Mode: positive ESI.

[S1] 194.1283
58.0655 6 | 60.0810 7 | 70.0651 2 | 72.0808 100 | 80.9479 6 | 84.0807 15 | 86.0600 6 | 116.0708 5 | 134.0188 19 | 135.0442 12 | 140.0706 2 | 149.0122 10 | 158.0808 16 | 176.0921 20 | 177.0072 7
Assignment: Low-mass fragments fit 86.0600 C4H8NO+, 84.0807 C5H10N+, 72.0808 C4H10N+, 60.0810 C3H10N+, 58.0655 C3H8N+. Observed at 0.6 min.

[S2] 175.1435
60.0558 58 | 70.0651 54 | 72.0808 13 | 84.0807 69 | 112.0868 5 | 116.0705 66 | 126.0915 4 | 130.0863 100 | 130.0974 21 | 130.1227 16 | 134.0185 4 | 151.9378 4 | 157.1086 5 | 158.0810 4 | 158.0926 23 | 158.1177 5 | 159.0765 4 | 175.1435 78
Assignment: Losses from the precursor: CH3NO to 130.1227, C2H7N to 130.0863, C3H9N to 116.0705, C3H9NO2 to 84.0807. Best ion formula, uncertain: C8H19N2O2+. This ion alone may not settle the call. Observed at 0.6 min.

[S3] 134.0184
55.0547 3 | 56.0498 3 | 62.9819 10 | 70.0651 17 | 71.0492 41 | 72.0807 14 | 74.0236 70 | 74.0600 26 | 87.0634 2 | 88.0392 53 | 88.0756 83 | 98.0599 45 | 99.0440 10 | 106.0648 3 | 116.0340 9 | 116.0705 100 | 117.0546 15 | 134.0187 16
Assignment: No annotation. Observed at 0.6 min.

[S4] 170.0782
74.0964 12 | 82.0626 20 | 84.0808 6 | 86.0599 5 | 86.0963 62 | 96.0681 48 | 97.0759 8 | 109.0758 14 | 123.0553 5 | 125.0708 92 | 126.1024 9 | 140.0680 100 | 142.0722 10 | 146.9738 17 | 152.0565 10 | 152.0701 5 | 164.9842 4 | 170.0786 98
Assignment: Losses from the precursor: CH2O to 140.0680. Best ion formula, uncertain: C6H13NNaO3+. Observed at 0.7 min.
Ranked candidates for C6H13NO3 [M+Na]+: Afegostat, OCC1CNCC(O)C1O: 15% | 3-hydroxy-2-(methylamino)pentanoic acid, CCC(O)C(NC)C(=O)O: 4% | something else: 81%

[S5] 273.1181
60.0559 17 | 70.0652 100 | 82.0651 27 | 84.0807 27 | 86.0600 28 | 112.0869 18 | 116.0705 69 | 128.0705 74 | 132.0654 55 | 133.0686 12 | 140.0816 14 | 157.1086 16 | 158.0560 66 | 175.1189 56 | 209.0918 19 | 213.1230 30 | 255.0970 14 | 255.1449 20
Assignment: Best ion formula, uncertain: C10H17N4O5+. Observed at 0.7 min.
Ranked candidates for C10H18N4O6 [M+H-H2O]+: Argininosuccinic acid, N=C(NCCCC(N)C(=O)O)NC(CC(=O)O)C(=O)O: 28% | something else: 72%

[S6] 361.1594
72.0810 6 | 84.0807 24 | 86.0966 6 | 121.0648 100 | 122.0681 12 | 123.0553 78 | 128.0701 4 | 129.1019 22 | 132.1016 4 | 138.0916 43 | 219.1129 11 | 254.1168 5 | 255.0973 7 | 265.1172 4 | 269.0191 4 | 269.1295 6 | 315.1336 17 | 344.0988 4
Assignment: Best ion formula, uncertain: C15H25N2O8+. This ion alone may not settle the call. Observed at 1.6 min.

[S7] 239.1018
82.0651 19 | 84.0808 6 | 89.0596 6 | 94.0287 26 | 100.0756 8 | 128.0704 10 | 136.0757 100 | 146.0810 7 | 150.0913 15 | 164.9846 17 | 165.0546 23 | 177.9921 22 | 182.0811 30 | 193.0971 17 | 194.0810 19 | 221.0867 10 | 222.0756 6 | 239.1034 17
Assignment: Losses from the precursor: CH3NO to 194.0810, CH2O2 to 193.0971. Composition C11H15N2O4+; not identified further. This scan alone may not settle the call. Observed at 1.8 min.

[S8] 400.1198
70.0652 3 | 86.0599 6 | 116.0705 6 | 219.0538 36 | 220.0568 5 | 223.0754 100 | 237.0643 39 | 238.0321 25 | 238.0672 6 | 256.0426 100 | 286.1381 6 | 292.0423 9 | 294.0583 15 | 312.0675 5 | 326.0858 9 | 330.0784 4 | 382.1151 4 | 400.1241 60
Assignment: Low-mass fragments fit 116.0705 C5H10NO2+, 86.0599 C4H8NO+. Observed at 1.8 min.

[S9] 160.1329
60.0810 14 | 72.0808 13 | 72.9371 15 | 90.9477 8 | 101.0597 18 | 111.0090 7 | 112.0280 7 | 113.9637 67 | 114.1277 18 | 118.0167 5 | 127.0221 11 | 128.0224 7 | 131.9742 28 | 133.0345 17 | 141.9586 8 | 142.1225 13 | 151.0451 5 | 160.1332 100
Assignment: Losses from the precursor: H2O to 142.1225, CH2O2 to 114.1277, C3H9N to 101.0597. Composition C8H18NO2+; not identified further. Observed at 2.0 min.

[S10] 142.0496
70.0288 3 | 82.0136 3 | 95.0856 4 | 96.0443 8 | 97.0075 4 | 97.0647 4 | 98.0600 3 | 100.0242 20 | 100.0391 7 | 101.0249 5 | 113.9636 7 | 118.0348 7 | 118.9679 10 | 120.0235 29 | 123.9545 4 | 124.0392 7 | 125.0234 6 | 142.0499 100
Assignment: Losses from the precursor: NH3 to 125.0234, H2O to 124.0392, C2H2O to 100.0391, CH2O2 to 96.0443. Composition C6H8NO3+; not identified further. This scan alone may not settle the call. Observed at 2.0 min.

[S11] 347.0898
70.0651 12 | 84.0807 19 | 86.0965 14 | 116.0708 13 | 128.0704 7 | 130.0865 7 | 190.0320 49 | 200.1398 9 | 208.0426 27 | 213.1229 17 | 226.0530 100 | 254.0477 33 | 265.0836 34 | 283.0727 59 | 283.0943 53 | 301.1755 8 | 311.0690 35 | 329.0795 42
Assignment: Losses from the precursor: H2O to 329.0795, 2 H2O to 311.0690. Low-mass fragments fit 130.0865 C6H12NO2+, 128.0704 C6H10NO2+, 116.0708 C5H10NO2+, 86.0965 C5H12N+, 84.0807 C5H10N+, 70.0651 C4H8N+. Commonly read as 84.0807 (lysine or pipecolate immonium), though other structures fit. Observed at 2.2 min.

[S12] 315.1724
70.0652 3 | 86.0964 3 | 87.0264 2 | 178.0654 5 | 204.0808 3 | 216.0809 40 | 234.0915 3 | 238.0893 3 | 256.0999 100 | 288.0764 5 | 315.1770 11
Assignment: Losses from the precursor: C3H9N to 256.0999. Tentative formulas, best first: C15H27N2O3S+ 0.80. The first would be C15H26N2O3S as [M+H]+. Observed at 2.3 min.

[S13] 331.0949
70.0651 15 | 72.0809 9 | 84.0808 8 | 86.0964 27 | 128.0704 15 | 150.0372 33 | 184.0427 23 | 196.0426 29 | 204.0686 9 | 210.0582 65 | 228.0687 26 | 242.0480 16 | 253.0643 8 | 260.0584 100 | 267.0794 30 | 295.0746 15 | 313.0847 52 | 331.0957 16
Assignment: Losses from the precursor: H2O to 313.0847, 2 H2O to 295.0746, CH2O2 + H2O to 267.0794. Best ion formula, uncertain: C13H19N2O6S+. Observed at 2.3 min.

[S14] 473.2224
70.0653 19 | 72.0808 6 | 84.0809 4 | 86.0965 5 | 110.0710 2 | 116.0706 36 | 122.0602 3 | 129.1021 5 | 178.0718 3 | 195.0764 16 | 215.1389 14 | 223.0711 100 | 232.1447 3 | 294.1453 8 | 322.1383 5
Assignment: Ion C20H33N4O9+, likely [M+H]+ of C20H32N4O9; structure open. Class: Polypeptides. This scan alone may not settle the call. Observed at 2.5 min.
Ranked candidates for C20H32N4O9 [M+H]+: CCC(C)C(N)C(=O)N1CCCC1C(=O)NC(CC(=O)O)C(=O)NC(CCC(=O)O)C(=O)O (in silico): 8% | CC(C)CC(N)C(=O)N1CCCC1C(=O)NC(CC(=O)O)C(=O)NC(CCC(=O)O)C(=O)O (in silico): 7% | something else: 85%

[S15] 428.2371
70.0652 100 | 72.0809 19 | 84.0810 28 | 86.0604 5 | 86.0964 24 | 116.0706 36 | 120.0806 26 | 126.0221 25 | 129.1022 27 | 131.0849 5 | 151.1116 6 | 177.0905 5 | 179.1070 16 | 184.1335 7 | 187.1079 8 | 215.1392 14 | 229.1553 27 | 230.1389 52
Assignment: Low-mass fragments fit 151.1116 C10H15O+, 129.1022 C6H13N2O+, 120.0806 C8H10N+, 116.0706 C5H10NO2+, 86.0964 C5H12N+, 84.0810 C5H10N+, 72.0809 C4H10N+, 70.0652 C4H8N+. Commonly read as 120.0806 (phenylalanine immonium), 86.0964 (leucine or isoleucine immonium), 84.0810 (lysine or pipecolate immonium), though other structures fit. Tentative formulas, best first: C20H34N3O7+ 0.62. The first would be C20H33N3O7 as [M+H]+. Observed at 2.6 min.

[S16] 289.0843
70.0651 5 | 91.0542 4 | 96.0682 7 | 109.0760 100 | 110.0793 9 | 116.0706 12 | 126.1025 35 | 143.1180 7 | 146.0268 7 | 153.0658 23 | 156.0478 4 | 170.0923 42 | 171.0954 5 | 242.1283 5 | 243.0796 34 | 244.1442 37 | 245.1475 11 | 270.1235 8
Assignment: Losses from the precursor: CH2O2 to 243.0796. Low-mass fragments fit 153.0658 C7H9N2O2+, 143.1180 C7H15N2O+, 116.0706 C5H10NO2+, 109.0760 C6H9N2+, 70.0651 C4H8N+. Observed at 2.6 min.

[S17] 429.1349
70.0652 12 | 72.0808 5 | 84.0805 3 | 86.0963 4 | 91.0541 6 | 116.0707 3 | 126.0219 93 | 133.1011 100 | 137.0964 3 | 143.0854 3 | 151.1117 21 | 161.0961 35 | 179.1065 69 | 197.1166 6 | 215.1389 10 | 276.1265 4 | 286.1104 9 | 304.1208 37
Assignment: Low-mass fragments fit 151.1117 C10H15O+, 133.1011 C10H13+, 91.0541 C7H7+, 70.0652 C4H8N+. Observed at 2.7 min.

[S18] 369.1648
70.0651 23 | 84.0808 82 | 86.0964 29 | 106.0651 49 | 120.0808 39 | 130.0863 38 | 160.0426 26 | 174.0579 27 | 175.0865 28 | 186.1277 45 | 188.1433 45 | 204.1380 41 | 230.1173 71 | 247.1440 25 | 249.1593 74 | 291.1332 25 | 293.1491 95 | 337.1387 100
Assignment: Losses from the precursor: CH4O to 337.1387. Best ion formula, uncertain: C17H25N2O7+. This ion alone may not settle the call. Observed at 2.7 min.

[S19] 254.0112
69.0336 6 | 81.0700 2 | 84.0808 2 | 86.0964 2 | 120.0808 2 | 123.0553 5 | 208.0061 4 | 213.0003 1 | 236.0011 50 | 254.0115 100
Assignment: Losses from the precursor: H2O to 236.0011. Low-mass fragments fit 69.0336 C4H5O+. Tentative formulas, best first: C10H8NO5S+ 0.38. Observed at 2.8 min.

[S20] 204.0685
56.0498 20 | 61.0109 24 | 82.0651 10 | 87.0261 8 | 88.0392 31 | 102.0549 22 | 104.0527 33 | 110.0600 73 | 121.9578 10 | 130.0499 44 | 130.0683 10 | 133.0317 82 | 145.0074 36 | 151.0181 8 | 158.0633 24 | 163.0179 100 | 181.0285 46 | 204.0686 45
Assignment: Losses from the precursor: CH2O2 to 158.0633, C2H2O3 to 130.0683. Best ion formula, uncertain: C8H14NO3S+. Observed at 2.9 min.

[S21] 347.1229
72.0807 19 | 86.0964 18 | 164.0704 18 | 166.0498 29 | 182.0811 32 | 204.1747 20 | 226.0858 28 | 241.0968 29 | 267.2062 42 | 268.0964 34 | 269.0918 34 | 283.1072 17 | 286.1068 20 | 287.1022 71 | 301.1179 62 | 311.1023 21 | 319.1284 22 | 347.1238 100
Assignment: Losses from the precursor: CO to 319.1284, 2 H2O to 311.1023, CH2O2 to 301.1179, C2H4O2 to 287.1022. Ion C17H19N2O6+, likely [M+H]+ of C17H18N2O6; structure open. Observed at 3.0 min.

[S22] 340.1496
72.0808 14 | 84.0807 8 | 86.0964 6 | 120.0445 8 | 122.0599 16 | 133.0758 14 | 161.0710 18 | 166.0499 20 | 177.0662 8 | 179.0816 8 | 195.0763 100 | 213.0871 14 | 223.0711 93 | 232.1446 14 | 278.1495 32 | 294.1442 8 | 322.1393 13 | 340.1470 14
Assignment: Losses from the precursor: H2O to 322.1393. Ion C15H22N3O6+, likely [M+H]+ of C15H21N3O6; structure open. Observed at 3.0 min.

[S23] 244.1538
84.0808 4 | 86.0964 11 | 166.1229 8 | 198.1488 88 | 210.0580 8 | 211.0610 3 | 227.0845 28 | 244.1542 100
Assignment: Losses from the precursor: CH2O2 to 198.1488. Best ion formula, uncertain: C12H22NO4+. Class: Carboxylic acids and derivatives. Observed at 3.1 min.

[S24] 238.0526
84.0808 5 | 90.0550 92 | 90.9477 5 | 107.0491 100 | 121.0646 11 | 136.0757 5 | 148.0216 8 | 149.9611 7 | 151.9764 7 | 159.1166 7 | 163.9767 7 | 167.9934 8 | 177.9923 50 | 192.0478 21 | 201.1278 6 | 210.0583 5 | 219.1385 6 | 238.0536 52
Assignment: Losses from the precursor: CH2O2 to 192.0478. Best ion formula, uncertain: C11H12NO3S+. This ion alone may not settle the call. Observed at 3.1 min.

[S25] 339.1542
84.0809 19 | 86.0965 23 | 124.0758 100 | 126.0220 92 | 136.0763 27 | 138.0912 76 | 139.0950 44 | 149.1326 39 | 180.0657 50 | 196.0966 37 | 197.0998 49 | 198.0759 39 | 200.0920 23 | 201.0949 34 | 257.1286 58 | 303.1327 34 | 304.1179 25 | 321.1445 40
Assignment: Losses from the precursor: H2O to 321.1445, H2O + NH3 to 304.1179, C8H13NO5 to 136.0763. Best ion formula, uncertain: C16H23N2O6+. Observed at 3.2 min.
Ranked candidates for C16H22N2O6 [M+H]+: CCC(C)C(NC(=O)CN1C(=O)C2C3CCC(O3)C2C1=O)C(=O)O: 5% | CCCCC(NC(=O)CN1C(=O)C2C3CCC(O3)C2C1=O)C(=O)O: 5% | CC(C)CC(NC(=O)CN1C(=O)C2C3CCC(O3)C2C1=O)C(=O)O: 3% | something else: 87%

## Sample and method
Source: Panthera tigris
MS platform: Q Exactive
Preparation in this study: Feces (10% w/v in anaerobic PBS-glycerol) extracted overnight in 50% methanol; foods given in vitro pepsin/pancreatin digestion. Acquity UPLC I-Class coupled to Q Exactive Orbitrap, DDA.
Study design: Fecal samples from 101 individuals of 25 zoo mammal species were profiled by untargeted LC-MS/MS, together with digested food samples and blanks. The study asks whether differences in gut microbiome composition between host species translate into differences in metabolome, and how host phylogeny, diet and gut morphology relate to it.
Method: LC-MS/MS, Q Exactive, DDA
Extract: 50% methanol
Material: feces
Dataset: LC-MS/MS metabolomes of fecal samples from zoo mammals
Tags: Feces
